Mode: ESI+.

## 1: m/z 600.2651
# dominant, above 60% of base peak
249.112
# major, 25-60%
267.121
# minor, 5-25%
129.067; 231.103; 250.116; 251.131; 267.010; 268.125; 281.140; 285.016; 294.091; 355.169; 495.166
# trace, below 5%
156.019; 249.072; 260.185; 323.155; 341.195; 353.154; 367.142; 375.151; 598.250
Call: [M+NH4]+ of C28H38O13; probably Lyoniresinol 9'-glucoside, COc1cc(C2c3c(cc(OC)c(O)c3OC)CC(CO)C2COC2OC(CO)C(O)C(O)C2O)cc(OC)c1O or a near isomer. Class: Lignan glycosides. Estimated probability 0.88. RT 2.5 min.
Peak assignments: 341.195 C18H29O6+ | 294.091 C21H12NO+ | 267.121 C14H19O5+ | 260.185 C13H26NO4+ | 249.112 C14H17O4+
Ranked candidates for C28H38O13 [M+NH4]+: Lyoniresinol 9'-glucoside, COc1cc(C2c3c(cc(OC)c(O)c3OC)CC(CO)C2COC2OC(CO)C(O)C(O)C2O)cc(OC)c1O (0.40) | Lyoniresinol 9-glucoside, COc1cc(C2c3c(cc(OC)c(O)c3OC)CC(COC3OC(CO)C(O)C(O)C3O)C2CO)cc(OC)c1O (0.21) | COc1cc(C2c3c(cc(OC)c(OC)c3O)CC(COC3OC(CO)C(O)C(O)C3O)C2CO)cc(O)c1OC (0.11) | COc1cc(C2c3c(cc(OC)c(OC)c3O)CC(CO)C2COC2OC(CO)C(O)C(O)C2O)cc(OC)c1O (0.07) | not listed (0.21)

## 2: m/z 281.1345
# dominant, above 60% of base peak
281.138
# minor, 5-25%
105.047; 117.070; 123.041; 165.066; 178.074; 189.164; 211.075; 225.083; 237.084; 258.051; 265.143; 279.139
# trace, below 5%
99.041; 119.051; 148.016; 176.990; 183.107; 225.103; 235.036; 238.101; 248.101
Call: Fragments with one fitting formula: 117.070 C9H9+. RT 2.6 min.

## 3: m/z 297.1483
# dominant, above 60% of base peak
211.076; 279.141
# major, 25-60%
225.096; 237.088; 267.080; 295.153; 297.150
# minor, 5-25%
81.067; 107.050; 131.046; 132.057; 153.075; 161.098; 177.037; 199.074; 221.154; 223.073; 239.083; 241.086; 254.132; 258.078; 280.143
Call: Ion formula probably C19H21O3+. RT 2.6 min.

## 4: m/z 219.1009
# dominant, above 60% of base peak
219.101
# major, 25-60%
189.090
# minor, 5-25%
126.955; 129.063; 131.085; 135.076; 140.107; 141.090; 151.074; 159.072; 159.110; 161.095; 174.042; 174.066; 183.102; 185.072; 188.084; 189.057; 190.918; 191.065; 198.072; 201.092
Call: Ion formula C13H15O3+; adduct and structure open. This scan alone may not settle the call. RT 2.6 min.

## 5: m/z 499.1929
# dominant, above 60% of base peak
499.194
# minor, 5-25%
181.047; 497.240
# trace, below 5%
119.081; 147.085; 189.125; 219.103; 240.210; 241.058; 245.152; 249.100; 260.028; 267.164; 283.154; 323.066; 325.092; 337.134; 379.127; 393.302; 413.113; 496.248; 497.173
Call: Ion formula probably C25H32NaO9+. This scan alone may not settle the call. RT 2.6 min.

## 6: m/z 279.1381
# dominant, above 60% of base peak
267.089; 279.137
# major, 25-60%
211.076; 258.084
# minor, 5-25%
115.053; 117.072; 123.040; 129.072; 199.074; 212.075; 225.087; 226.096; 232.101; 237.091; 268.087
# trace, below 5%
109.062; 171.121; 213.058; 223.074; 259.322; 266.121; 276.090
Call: Ion formula probably C19H19O2+. This scan alone may not settle the call. RT 2.6 min.

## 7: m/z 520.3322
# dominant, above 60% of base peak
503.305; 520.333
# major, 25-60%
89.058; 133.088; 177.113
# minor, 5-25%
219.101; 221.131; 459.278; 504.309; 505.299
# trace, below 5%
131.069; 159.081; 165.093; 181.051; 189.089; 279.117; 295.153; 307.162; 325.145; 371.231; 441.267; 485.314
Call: Ion formula C22H50NO12+; adduct and structure open. Class: Organooxygen compounds. This scan alone may not settle the call. Estimated probability 0.98. RT 2.6 min.
Peak assignments: 520.333 C22H50NO12+ (precursor) | 503.305 C22H47O12+ loss of NH3 | 459.278 C20H43O11+ loss of C2H7NO | 221.131 C17H17+ | 219.101 C13H15O3+ | 177.113 C8H17O4+

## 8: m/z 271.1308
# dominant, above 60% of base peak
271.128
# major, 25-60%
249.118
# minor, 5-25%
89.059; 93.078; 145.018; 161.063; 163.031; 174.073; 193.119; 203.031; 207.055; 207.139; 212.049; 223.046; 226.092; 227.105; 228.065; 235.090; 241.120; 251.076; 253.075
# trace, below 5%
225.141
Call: Precursor loses CH2O to 241.120. Fragments with one fitting formula: 89.059 C4H9O2+. RT 2.6 min.

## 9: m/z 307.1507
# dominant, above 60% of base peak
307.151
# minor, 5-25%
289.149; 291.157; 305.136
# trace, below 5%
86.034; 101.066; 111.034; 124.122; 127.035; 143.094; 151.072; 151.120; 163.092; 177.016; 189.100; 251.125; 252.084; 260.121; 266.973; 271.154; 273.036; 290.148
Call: Ion formula probably C15H24NaO5+. This scan alone may not settle the call. RT 2.6 min.

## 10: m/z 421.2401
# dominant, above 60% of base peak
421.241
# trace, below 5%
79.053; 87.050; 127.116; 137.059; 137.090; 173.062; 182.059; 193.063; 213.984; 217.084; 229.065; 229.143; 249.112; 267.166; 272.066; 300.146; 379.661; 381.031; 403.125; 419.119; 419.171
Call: Ion formula probably C18H38NaO9+. Another ion of the same compound would help confirm this. RT 2.7 min.

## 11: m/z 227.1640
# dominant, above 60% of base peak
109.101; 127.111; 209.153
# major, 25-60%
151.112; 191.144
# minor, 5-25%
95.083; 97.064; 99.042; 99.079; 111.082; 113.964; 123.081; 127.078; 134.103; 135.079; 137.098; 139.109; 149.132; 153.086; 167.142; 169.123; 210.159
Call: C13H23O3+; most likely C13H22O3 as [M+H]+. No structure assigned. Estimated probability 0.86. RT 2.7 min.
Peak assignments: 209.153 C13H21O2+ loss of H2O | 191.144 C13H19O+ loss of 2 H2O | 167.142 C11H19O+ loss of C2H4O2 | 151.112 C10H15O+ loss of C3H8O2 | 149.132 C11H17+ loss of C2H6O3 | 127.111 C8H15O+ | 123.081 C8H11O+ | 109.101 C8H13+ | 99.079 C6H11O+ | 97.064 C6H9O+
Ranked candidates for C13H22O3 [M+H]+: 6,6-dimethyl-2,5,10-undecanetrione, CC(=O)CCCC(C)(C)C(=O)CCC(C)=O (0.19) | not listed (0.81)

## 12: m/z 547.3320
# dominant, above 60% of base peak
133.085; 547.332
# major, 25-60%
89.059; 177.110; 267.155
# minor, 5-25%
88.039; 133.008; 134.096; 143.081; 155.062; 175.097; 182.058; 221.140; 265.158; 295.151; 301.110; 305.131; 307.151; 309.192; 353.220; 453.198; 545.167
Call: Ion formula C24H51O13+; adduct and structure open. This scan alone may not settle the call. RT 2.7 min.

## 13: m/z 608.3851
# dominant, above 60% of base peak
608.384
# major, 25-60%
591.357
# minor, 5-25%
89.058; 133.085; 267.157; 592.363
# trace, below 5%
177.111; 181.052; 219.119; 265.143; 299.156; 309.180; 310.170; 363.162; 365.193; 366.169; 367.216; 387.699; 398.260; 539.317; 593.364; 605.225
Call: [M+NH4]+ of C26H54O14; best candidate, uncertain: HO-PEG13-OH, OCCOCCOCCOCCOCCOCCOCCOCCOCCOCCOCCOCCOCCO. RT 2.8 min.

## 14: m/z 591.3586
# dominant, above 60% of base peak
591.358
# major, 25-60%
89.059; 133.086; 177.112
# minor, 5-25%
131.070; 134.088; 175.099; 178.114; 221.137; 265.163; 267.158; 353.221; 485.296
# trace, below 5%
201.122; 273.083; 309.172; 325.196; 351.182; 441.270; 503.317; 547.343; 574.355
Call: Likely HO-PEG13-OH, OCCOCCOCCOCCOCCOCCOCCOCCOCCOCCOCCOCCOCCO (C26H54O14, [M+H]+). Estimated probability 0.86. RT 2.8 min.
Peak assignments: 591.358 C26H55O14+ (precursor) | 485.296 C22H45O11+ | 441.270 C20H41O10+ | 325.196 C25H25+ | 267.158 C15H23O4+ | 221.137 C10H21O5+ | 177.112 C8H17O4+ | 133.086 C6H13O3+ | 131.070 C6H11O3+ | 89.059 C4H9O2+
Ranked candidates for C26H54O14 [M+H]+: HO-PEG13-OH, OCCOCCOCCOCCOCCOCCOCCOCCOCCOCCOCCOCCOCCO (0.86) | not listed (0.14)

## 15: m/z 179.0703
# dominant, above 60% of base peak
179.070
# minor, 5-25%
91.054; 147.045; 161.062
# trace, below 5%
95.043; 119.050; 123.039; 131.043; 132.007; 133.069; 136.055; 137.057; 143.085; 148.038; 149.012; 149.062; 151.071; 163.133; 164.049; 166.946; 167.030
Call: Ion formula C10H11O3+; adduct and structure open. RT 2.8 min.

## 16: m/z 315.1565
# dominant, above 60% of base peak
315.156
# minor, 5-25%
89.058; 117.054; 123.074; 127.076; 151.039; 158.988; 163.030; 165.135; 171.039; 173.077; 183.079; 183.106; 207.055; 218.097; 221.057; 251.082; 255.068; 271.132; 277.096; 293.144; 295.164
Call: Ion formula probably C17H24NaO4+. This scan alone may not settle the call. RT 2.8 min.

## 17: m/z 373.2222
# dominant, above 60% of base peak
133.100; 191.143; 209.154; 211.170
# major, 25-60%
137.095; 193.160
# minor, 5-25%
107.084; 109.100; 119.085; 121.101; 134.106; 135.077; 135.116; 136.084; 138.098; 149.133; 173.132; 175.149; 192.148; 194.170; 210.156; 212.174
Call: Ion formula C19H33O7+; adduct and structure open. This scan alone may not settle the call. RT 2.8 min.

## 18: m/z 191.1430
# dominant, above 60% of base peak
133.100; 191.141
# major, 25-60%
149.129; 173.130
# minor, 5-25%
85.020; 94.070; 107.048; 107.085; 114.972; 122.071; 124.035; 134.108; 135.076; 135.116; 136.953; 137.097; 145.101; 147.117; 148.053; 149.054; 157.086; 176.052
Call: Ion formula probably C13H19O+. Estimated probability 0.89. RT 2.8 min.
Peak assignments: 191.141 C13H19O+ (precursor) | 147.117 C11H15+ loss of C2H4O | 145.101 C11H13+ loss of C2H6O | 137.097 C9H13O+ loss of C4H6 | 135.116 C10H15+ loss of C3H4O | 134.108 C10H14+• | 133.100 C10H13+ loss of C3H6O | 107.085 C8H11+ loss of C5H8O | 107.048 C7H7O+ loss of C6H12
Ranked candidates for C13H18O [M+H]+: Megastigmatrienone, C=CC=CC1C(C)=CC(=O)CC1(C)C (0.08) | 1-(5,7-dimethyl-3a,4,7,7a-tetrahydro-3H-inden-4-yl)ethanone, CC(=O)C1C(C)=CC(C)C2C=CCC12 (0.04) | 4-(2,3,4-trimethylcyclohexa-1,3-dien-1-yl)but-3-en-2-one, CC(=O)C=CC1=C(C)C(C)=C(C)CC1 (0.03) | not listed (0.85)

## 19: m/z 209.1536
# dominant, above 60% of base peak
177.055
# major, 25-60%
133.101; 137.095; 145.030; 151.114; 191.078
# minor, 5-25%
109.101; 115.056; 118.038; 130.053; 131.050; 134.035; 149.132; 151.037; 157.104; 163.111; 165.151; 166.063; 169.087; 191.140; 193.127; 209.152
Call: Ion formula C13H21O2+; adduct and structure open. RT 2.9 min.

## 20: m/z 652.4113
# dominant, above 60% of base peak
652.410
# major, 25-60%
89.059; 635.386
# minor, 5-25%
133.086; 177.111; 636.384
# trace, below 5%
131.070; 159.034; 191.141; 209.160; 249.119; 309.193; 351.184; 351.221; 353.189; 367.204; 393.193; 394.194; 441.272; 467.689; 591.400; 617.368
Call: Likely HO-PEG14-OH, OCCOCCOCCOCCOCCOCCOCCOCCOCCOCCOCCOCCOCCOCCO (C28H58O15, [M+NH4]+). Class: Organooxygen compounds. Estimated probability 0.74. RT 2.9 min.
Peak assignments: 652.410 C28H62NO15+ (precursor) | 635.386 C28H59O15+ loss of NH3 | 353.189 C26H25O+ | 177.111 C8H17O4+ | 133.086 C6H13O3+ | 131.070 C6H11O3+ | 89.059 C4H9O2+
Ranked candidates for C28H58O15 [M+NH4]+: HO-PEG14-OH, OCCOCCOCCOCCOCCOCCOCCOCCOCCOCCOCCOCCOCCOCCO (0.74) | not listed (0.26)

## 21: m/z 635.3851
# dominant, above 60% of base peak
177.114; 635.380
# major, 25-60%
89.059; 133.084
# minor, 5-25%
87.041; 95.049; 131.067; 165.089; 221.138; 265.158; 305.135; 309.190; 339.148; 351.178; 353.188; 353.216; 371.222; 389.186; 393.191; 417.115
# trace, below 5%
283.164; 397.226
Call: Ion formula probably C28H59O15+. This scan alone may not settle the call. RT 2.9 min.

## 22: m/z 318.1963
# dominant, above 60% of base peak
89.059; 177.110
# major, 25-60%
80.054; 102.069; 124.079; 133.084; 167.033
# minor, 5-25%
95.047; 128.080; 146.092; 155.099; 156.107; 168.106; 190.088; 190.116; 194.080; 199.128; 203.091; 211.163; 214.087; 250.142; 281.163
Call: Fragments with one fitting formula: 146.092 C5H12N3O2+, 89.059 C4H9O2+. RT 2.9 min.
